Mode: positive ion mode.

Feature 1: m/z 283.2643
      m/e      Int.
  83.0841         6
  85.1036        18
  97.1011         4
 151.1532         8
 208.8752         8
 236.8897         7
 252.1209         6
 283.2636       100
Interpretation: The ion is C18H35O2+. A better scan would help confirm this. Retention time: 7.3 min.

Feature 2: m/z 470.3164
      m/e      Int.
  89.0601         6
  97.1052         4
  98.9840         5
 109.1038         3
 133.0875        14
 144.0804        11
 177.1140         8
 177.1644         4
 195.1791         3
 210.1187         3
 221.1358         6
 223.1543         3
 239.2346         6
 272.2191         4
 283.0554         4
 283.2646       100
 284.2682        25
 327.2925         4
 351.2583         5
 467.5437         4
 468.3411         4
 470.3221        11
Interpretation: Fragments with one fitting formula: 144.0804 C10H10N+, 89.0601 C4H9O2+. Retention time: 7.4 min.

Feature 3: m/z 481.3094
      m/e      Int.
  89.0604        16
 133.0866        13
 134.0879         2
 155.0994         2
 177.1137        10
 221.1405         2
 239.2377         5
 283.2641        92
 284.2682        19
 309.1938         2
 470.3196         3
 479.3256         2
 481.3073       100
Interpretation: Fragments with one fitting formula: 89.0604 C4H9O2+. Commonly read as 89.0604 (polyethylene glycol unit), though other structures fit. Retention time: 7.4 min.

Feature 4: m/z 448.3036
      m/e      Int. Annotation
  83.0886         9
  85.1014         7  C6H13+
  89.0591        18
  98.9796         7
 109.0990         5
 113.1262         4
 123.1177         4
 124.1230         4
 127.1544         5
 133.0891        17
 163.1190         5
 171.1399        10
 183.1800        12
 221.2212         4
 239.2424         7
 244.1357         5
 255.2349         6
 281.1478         6
 283.2636       100 C18H35O2+
 284.2711        14
 368.1761         5
 446.2956         4
Interpretation: Ion formula probably C26H42NO5+. A better scan would help confirm this. Confidence 0.80. Retention time: 7.4 min.

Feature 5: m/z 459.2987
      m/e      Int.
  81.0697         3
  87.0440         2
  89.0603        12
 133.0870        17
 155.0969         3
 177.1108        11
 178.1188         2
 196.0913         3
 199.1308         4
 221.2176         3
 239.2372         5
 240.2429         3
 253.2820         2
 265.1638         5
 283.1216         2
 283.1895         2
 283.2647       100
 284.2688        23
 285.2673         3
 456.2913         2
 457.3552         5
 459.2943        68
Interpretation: Precursor loses C6H8O6 to 283.2647. Fragments with one fitting formula: 89.0603 C4H9O2+. Retention time: 7.4 min.

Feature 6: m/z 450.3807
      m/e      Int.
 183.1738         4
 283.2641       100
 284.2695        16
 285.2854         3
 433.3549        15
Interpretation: The ion is C24H52NO6+. Some main peaks are unassigned, so the spectrum may be mixed. Retention time: 7.6 min.

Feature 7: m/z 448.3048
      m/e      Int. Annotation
  83.0875         8
  85.0934         6
  89.0610         7
  98.9841        17
 125.0983         8
 143.1042        11
 149.0976         7
 151.0785         7
 171.1416        15
 172.1431         9
 175.0977        11 C11H13NO+•
 177.1120        14
 183.1749        23 C12H23O+
 240.1643         8
 255.2399         6
 256.2277         7 C15H30NO2+
 278.1198         7
 283.2639       100 C18H35O2+
 284.2736         8
 297.0327         9
 326.1882         7
 344.2254         6
Interpretation: Ion formula probably C26H42NO5+. A better scan would help confirm this. Confidence 0.80. Retention time: 7.4 min.

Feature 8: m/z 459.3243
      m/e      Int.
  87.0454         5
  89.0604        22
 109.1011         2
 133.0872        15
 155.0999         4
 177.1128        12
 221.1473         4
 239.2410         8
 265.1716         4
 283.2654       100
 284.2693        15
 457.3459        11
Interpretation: Ion formula probably C27H43N2O4+. A better scan would help confirm this. Retention time: 7.4 min.

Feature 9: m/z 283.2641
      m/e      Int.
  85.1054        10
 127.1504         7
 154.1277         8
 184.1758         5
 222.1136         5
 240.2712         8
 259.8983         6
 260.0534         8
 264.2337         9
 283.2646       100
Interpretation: Ion formula probably C18H35O2+. A better scan would help confirm this. Retention time: 7.4 min.

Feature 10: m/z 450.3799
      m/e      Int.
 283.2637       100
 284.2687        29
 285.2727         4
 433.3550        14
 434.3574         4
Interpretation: The ion is C24H52NO6+. Some main peaks are unassigned, so the spectrum may be mixed. Retention time: 7.6 min.

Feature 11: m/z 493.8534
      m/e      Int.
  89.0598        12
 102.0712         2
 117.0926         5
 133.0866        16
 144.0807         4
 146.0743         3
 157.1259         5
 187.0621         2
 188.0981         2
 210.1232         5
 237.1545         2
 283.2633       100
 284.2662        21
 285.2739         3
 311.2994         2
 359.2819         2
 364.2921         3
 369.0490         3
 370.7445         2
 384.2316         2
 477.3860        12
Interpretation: Fragments with one fitting formula: 89.0598 C4H9O2+. Retention time: 7.7 min.

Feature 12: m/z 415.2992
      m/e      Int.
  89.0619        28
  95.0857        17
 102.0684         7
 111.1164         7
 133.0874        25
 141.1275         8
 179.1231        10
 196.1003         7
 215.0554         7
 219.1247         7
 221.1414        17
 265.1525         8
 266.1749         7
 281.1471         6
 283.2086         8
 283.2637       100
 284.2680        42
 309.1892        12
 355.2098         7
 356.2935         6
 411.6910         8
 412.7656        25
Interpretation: Fragments with one fitting formula: 141.1275 C9H17O+, 111.1164 C8H15+, 95.0857 C7H11+. Retention time: 7.4 min.

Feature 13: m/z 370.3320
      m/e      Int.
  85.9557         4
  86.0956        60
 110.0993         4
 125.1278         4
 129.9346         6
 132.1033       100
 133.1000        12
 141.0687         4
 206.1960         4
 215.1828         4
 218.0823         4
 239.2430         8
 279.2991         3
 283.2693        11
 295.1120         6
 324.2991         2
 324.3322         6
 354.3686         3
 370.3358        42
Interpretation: The ion is C22H44NO3+. A better scan would help confirm this. Retention time: 7.5 min.

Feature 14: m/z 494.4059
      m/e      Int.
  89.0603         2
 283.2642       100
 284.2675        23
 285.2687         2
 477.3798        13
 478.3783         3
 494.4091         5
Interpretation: The ion is C26H56NO7+. Some main peaks are unassigned, so the spectrum may be mixed. Retention time: 7.6 min.

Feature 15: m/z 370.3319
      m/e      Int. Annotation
  86.0978        65
  87.1023        12
  95.0870         7
 111.1155         9
 118.0860         5 C5H12NO2+
 132.1017       100 C6H14NO2+
 135.1137        12
 139.0672         5
 147.1209         9
 152.0627         9
 160.1231         8
 161.1268         8
 175.1206         6
 177.1140         7
 227.1042         7
 257.2280         4
 277.2396         6
 305.2344         6
 324.3241         8 C21H42NO+ (CH2O2 lost)
 326.8062         4
 329.6909         8
 370.3354        27
Interpretation: The ion is C22H44NO3+. A better scan would help confirm this. Confidence 0.98. Retention time: 7.5 min.

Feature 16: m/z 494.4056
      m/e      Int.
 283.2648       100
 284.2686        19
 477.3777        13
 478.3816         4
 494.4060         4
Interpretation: The ion is C26H56NO7+. Some main peaks are unassigned, so the spectrum may be mixed. Retention time: 7.6 min.

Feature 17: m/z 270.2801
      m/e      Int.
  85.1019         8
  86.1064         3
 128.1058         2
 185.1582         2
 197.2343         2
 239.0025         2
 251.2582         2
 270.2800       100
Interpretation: Ion formula probably C17H36NO+. A better scan would help confirm this. Retention time: 7.6 min.

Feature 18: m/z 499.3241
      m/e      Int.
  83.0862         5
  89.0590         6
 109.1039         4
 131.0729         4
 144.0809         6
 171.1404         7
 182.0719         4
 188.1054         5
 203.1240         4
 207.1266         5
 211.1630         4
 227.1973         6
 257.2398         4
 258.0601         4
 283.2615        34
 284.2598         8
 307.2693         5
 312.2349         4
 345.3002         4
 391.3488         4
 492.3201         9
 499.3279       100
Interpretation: Fragments with one fitting formula: 144.0809 C10H10N+, 89.0590 C4H9O2+, 83.0862 C6H11+. Commonly read as 89.0590 (polyethylene glycol unit), though other structures fit. Retention time: 7.4 min.

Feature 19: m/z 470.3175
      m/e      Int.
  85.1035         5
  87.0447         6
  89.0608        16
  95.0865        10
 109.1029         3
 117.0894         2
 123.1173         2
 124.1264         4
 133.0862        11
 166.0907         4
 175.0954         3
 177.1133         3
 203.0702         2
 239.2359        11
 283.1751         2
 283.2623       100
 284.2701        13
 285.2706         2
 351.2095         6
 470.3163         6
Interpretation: Fragments with one fitting formula: 87.0447 C4H7O2+. Retention time: 7.4 min.

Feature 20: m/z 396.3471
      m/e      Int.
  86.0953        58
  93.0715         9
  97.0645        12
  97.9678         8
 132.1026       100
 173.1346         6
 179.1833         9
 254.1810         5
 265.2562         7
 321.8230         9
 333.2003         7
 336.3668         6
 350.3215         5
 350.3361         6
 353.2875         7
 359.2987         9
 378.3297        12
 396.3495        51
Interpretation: Fragments with one fitting formula: 132.1026 C6H14NO2+, 86.0953 C5H12N+. Commonly read as 86.0953 (leucine or isoleucine immonium), though other structures fit. Tentative formulas, best first: C24H46NO3+ (score 0.43, explains 35%). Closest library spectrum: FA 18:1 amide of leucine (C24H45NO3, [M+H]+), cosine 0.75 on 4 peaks; too weak to name it. Retention time: 7.7 min.

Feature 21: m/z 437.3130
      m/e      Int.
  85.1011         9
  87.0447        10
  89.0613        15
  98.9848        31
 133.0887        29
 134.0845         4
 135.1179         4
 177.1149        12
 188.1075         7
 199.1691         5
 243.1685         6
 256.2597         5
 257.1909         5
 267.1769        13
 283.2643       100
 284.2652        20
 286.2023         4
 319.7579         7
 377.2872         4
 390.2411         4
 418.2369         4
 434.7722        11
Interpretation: Fragments with one fitting formula: 87.0447 C4H7O2+, 85.1011 C6H13+. Retention time: 7.4 min.

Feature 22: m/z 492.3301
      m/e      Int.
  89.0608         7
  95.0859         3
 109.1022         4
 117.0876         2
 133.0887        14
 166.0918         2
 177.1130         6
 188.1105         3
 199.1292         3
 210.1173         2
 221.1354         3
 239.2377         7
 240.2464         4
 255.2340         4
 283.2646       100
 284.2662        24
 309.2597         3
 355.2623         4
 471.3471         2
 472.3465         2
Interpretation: Ion formula probably C28H46NO6+. A better scan would help confirm this. Retention time: 7.4 min.

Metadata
Sample origin: Homo sapiens
Acquired on: maXis
Preparation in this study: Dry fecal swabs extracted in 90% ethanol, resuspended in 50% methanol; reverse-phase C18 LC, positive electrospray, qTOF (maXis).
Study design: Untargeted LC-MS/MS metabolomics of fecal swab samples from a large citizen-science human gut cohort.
Clinical group: healthy
Extract: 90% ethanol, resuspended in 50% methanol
Material: feces
Study: AmericanGut3K dataset
Accession: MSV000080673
